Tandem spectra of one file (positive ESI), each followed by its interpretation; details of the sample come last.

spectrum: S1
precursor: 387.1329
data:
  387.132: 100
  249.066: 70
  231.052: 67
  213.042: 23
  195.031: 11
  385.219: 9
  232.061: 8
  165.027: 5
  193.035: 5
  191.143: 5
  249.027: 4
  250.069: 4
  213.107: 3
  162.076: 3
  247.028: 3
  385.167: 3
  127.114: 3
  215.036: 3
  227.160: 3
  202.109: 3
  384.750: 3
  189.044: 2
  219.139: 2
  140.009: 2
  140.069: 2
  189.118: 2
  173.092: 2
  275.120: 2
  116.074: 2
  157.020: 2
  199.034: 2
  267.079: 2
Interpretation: Reads as metal adduct ion. RT = 149 s

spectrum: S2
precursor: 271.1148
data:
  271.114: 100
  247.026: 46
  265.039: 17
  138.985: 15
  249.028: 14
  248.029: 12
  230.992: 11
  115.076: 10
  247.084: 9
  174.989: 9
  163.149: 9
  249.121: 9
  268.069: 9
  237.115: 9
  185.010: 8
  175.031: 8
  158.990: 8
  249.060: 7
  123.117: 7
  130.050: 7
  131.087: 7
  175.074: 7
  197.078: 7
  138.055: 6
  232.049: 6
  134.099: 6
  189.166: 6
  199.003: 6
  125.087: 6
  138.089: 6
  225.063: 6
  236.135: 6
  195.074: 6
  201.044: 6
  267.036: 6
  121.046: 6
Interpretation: Best ion formula, uncertain: C11H20NaO6+. This spectrum alone may not be enough to confirm it. RT = 149 s

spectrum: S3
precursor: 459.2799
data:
  459.281: 100  # C20H43O11+ (precursor)
  133.085: 99  # C6H13O3+ from *CCOCCOCCO
  89.060: 85  # C4H9O2+ from *CCOCCO
  177.112: 56  # C8H17O4+ from *CCOCCOCCOCCO
  285.064: 13
  221.140: 12
  265.170: 12
  267.052: 9
  87.044: 9  # C4H7O2+
  415.246: 7
  134.088: 7
  283.178: 6
  309.186: 6
  90.064: 5
  239.151: 4
  222.141: 4
  286.065: 4
  353.210: 3
  457.217: 3
  229.151: 3
  371.233: 3
Interpretation: [M+H]+ of C20H42O11, probably decaethylene glycol, OCCOCCOCCOCCOCCOCCOCCOCCOCCOCCO. Likely class: Organooxygen compounds. A better scan would help confirm this. RT = 153 s.
Chance of each structure for C20H42O11 [M+H]+: decaethylene glycol, OCCOCCOCCOCCOCCOCCOCCOCCOCCOCCO 0.73 | other 0.27

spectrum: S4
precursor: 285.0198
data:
  156.011: 100  # C6H6NO2S+ from *S(=O)(=O)c1ccc(N)cc1
  285.021: 49  # C10H10ClN4O2S+ (precursor)
  92.049: 11  # C6H6N+ from *c1ccc(N)cc1
  108.044: 11  # C6H6NO+ (C4H4ClN3OS lost)
  157.013: 5
  130.017: 5
  283.153: 4
Interpretation: [M+H]+ of C10H9ClN4O2S, probably Sulfachloropyridazine, Nc1ccc(S(=O)(=O)Nc2ccc(Cl)nn2)cc1. Likely class: Benzene and substituted derivatives. RT = 155 s.
Chance of each structure for C10H9ClN4O2S [M+H]+: Sulfachloropyridazine, Nc1ccc(S(=O)(=O)Nc2ccc(Cl)nn2)cc1 0.89 | Sulfaclozine, Nc1ccc(S(=O)(=O)Nc2cncc(Cl)n2)cc1 0.04 | other 0.07

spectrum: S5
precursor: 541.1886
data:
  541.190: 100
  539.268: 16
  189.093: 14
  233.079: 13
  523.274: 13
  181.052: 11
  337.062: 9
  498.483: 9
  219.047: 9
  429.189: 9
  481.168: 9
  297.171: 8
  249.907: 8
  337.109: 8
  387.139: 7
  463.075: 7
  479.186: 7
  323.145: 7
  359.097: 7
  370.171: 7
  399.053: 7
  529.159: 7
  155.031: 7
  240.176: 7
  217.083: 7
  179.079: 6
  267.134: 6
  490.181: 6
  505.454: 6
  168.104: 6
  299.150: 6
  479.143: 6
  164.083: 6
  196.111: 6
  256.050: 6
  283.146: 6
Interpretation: Best ion formula, uncertain: C23H34NaO13+. This ion alone may not settle the call. RT = 155 s

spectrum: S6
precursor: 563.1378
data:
  337.104: 100  # C18H18NaO5+
  563.135: 79  # C24H28NaO14+ (precursor)
  315.125: 19
  330.105: 13
  338.110: 13
  353.150: 12
  251.110: 12
  333.001: 12
  360.094: 11
  405.169: 11
  454.149: 11
  488.093: 10  # C21H21NaO12+•
  513.264: 10
  151.010: 10
  168.071: 10
  456.189: 10
  226.138: 10
  202.143: 9
  238.043: 9
  428.127: 9
  259.086: 9
  222.105: 9
  249.122: 9
  412.963: 9
  438.186: 8
  195.064: 8  # C8H12NaO4+
  339.139: 8
  307.148: 8
  560.244: 8
  321.135: 8
  379.162: 8
  404.656: 8
  155.068: 7  # C6H12NaO3+
  221.051: 7
  253.115: 7
  353.102: 7  # C20H17O6+
Interpretation: Best ion formula, uncertain: C24H28NaO14+. A better scan would help confirm this. RT = 156 s

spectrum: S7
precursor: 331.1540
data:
  149.060: 100  # C9H9O2+ (C10H14O3 lost)
  105.032: 11
  313.150: 6
  150.061: 5
  262.098: 5
  147.080: 5  # C10H11O+ (C9H12O4 lost)
  159.117: 5  # C12H15+ (C7H8O5 lost)
  215.030: 4
  301.105: 4
  319.038: 4
  247.093: 4
  249.158: 4
  261.983: 4
  295.115: 4
  243.140: 3
  123.082: 3
  238.132: 3
  151.112: 3
  209.114: 3
  329.094: 3
  155.002: 3
  191.087: 3
  231.099: 3
Interpretation: Likely formula C19H22O5 ([M+H]+, ion C19H23O5+). A better scan would help confirm this. RT = 156 s

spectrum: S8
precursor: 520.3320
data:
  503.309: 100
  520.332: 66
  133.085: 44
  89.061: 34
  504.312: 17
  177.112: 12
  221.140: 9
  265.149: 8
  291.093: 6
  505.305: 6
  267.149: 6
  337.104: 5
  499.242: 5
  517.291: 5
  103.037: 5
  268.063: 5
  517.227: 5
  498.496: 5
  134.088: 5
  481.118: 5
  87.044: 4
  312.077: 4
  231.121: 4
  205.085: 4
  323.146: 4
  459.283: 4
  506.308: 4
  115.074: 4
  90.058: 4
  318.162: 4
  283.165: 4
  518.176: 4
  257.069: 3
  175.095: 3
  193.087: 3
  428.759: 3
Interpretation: Best ion formula, uncertain: C22H50NO12+. A better scan would help confirm this. RT = 160 s

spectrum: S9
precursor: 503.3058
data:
  133.085: 100  # C6H13O3+ from *CCOCCOCCO
  503.305: 98  # C22H47O12+ (precursor)
  89.059: 96  # C4H9O2+ from *CCOCCO
  177.113: 21  # C8H17O4+ from *CCOCCOCCOCCO
  283.180: 15
  459.293: 15
  265.160: 13
  221.141: 10
  295.149: 10
  160.118: 10
  173.056: 9
  261.110: 9
  411.186: 9
  131.060: 8
  331.166: 8
  463.153: 8
  321.122: 8
  419.149: 8
  241.138: 8
  350.125: 8
  501.121: 8
  241.107: 7  # C12H17O5+
  500.174: 7
  269.065: 7
  457.114: 7
  474.755: 7
  167.115: 7
  289.100: 7
  374.236: 7
  401.113: 7
  82.063: 6
  212.009: 6
  453.146: 6
  487.264: 6
  274.109: 6
  309.176: 6
Interpretation: [M+H]+ of C22H46O12, probably undecaethylene glycol, OCCOCCOCCOCCOCCOCCOCCOCCOCCOCCOCCO. Likely class: Organooxygen compounds. RT = 160 s.
Chance of each structure for C22H46O12 [M+H]+: undecaethylene glycol, OCCOCCOCCOCCOCCOCCOCCOCCOCCOCCOCCO 0.83 | other 0.17

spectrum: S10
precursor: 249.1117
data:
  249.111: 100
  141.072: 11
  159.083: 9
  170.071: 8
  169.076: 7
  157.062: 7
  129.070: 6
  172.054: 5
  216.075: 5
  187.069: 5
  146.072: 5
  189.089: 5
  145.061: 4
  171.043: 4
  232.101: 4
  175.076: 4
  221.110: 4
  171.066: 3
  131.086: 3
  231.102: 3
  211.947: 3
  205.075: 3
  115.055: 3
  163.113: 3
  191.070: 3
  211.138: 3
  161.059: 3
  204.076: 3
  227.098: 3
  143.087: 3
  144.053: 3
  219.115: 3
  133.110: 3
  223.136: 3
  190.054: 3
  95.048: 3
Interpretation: Best ion formula, uncertain: C14H17O4+. RT = 161 s

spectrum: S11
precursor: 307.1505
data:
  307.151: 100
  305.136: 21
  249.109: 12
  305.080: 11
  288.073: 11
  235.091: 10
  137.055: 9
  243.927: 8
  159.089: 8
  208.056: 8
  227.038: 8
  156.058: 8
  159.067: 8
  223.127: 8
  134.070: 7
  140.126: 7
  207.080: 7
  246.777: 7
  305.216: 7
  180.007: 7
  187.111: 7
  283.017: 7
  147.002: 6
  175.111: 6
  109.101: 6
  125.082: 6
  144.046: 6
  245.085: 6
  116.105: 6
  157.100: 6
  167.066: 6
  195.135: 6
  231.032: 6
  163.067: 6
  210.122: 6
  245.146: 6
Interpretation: Best ion formula, uncertain: C15H24NaO5+. A better scan would help confirm this. RT = 162 s

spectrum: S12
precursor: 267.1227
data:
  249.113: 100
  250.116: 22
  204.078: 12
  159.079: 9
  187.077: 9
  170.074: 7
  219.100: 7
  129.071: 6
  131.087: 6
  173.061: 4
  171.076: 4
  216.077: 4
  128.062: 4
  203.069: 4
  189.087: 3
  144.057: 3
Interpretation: The ion is C14H19O5+. A better scan would help confirm this. RT = 163 s

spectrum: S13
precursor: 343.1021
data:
  181.049: 100  # C9H9O4+ (C6H10O5 lost)
  163.074: 44  # C10H11O2+ (C5H8O7 lost)
  325.088: 16
  199.059: 14  # C9H11O5+ (C6H8O4 lost)
  341.193: 13
  182.053: 11
  343.103: 10  # C15H19O9+ (precursor)
  105.032: 7
  164.083: 5
  140.047: 5
  326.103: 4
  244.143: 3
  99.044: 3
  138.029: 3
  341.118: 3
Interpretation: Best ion formula, uncertain: C15H19O9+. A better scan would help confirm this. RT = 164 s

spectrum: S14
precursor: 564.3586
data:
  564.359: 100  # C24H54NO13+ (precursor)
  547.334: 72
  133.086: 50  # C6H13O3+
  89.060: 32  # C4H9O2+
  177.114: 20  # C11H15NO+•
  548.334: 9
  337.102: 8
  503.308: 6
  134.086: 5
  323.142: 5
  307.151: 5
  549.341: 5
  283.151: 4
  338.120: 4
  124.922: 3
  223.100: 3
  333.046: 3
  279.809: 3
  297.165: 3
  327.191: 3
  562.595: 3
  219.121: 3
  431.170: 3
  344.071: 3
  267.158: 3
  169.000: 2
  393.100: 2
  394.928: 2
  371.230: 2
  452.389: 2
Interpretation: The ion is C24H54NO13+. Likely class: Organooxygen compounds. RT = 164 s

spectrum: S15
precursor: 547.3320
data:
  547.332: 100  # C24H51O13+ (precursor)
  133.085: 98  # C6H13O3+ from *CCOCCOCCO
  89.059: 84  # C4H9O2+ from *CCOCCO
  177.111: 67  # C8H17O4+ from *CCOCCOCCOCCO
  337.107: 34
  221.139: 23
  545.201: 23
  233.077: 15
  503.308: 15
  338.107: 14
  107.070: 14  # C4H11O3+ from *OCCOCCO
  459.269: 10
  265.164: 10  # C12H25O6+ from *CCOCCOCCOCCOCCOCCO
  87.044: 9  # C4H7O2+
  134.089: 9
  309.191: 8  # C14H29O7+ from *CCOCCOCCOCCOCCOCCOCCO
  132.943: 6
  175.087: 6
  267.159: 6  # C15H23O4+
  265.015: 6
  216.064: 5
  416.201: 5
  545.258: 5
  169.124: 5
  131.071: 5  # C6H11O3+
  339.112: 5
  313.235: 5
  441.272: 5
  90.065: 5
  153.053: 5
  161.119: 5
  387.182: 4
  478.084: 4
  398.244: 4
  230.949: 4
  244.047: 4
Interpretation: [M+H]+ of C24H50O13, probably dodecaethylene glycol, OCCOCCOCCOCCOCCOCCOCCOCCOCCOCCOCCOCCO. A better scan would help confirm this. RT = 164 s.
Chance of each structure for C24H50O13 [M+H]+: dodecaethylene glycol, OCCOCCOCCOCCOCCOCCOCCOCCOCCOCCOCCOCCO 0.74 | OCCOCCOCCOCCOCCOCCCCOCCOCCOCCOCCOCCOO 0.09 | COC(COCCOCCOCCOCCOCCOCCOCCOCCOCCOCCO)OC 0.04 | other 0.13

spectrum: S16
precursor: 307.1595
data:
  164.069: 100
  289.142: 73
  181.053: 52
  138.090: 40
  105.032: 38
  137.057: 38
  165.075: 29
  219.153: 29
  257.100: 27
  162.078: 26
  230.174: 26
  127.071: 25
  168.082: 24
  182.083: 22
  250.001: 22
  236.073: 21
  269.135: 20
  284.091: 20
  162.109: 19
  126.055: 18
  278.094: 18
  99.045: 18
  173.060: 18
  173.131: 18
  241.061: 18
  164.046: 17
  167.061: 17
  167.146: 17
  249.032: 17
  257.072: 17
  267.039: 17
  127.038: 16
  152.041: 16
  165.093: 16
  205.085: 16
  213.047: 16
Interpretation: Unknown. RT = 165 s

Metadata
Sample origin: Homo sapiens
MS platform: maXis
Material: feces
Data set: Danone fermentation study
Keywords: fecal, fermentation, fermented foods
